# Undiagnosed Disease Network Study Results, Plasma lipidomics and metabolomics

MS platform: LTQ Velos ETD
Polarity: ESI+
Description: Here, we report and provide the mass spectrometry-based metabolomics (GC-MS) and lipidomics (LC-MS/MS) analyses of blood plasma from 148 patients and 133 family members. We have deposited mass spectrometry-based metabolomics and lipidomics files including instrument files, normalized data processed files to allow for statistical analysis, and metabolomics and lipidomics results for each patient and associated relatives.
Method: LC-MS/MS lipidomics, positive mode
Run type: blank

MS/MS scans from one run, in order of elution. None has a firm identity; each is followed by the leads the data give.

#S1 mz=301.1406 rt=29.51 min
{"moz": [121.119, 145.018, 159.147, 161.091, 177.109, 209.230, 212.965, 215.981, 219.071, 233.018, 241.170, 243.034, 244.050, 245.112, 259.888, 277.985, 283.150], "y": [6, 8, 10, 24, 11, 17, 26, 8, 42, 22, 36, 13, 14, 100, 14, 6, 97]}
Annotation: Ion formula probably C16H22NaO4+. A better scan would help confirm this. Some main peaks are unassigned, so the spectrum may be mixed.

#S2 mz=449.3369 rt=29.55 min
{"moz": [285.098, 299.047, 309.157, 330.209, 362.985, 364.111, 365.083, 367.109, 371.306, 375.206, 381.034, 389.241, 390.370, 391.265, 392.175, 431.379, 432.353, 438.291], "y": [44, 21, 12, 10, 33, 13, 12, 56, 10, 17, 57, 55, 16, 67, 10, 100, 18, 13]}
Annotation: Ion formula probably C26H45N2O4+. A better scan would help confirm this. Some main peaks are unassigned, so the spectrum may be mixed.

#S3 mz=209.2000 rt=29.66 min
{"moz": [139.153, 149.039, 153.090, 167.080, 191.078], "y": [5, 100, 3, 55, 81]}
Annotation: Ion formula probably C13H25N2+. A better scan would help confirm this. Some main peaks are unassigned, so the spectrum may be mixed.
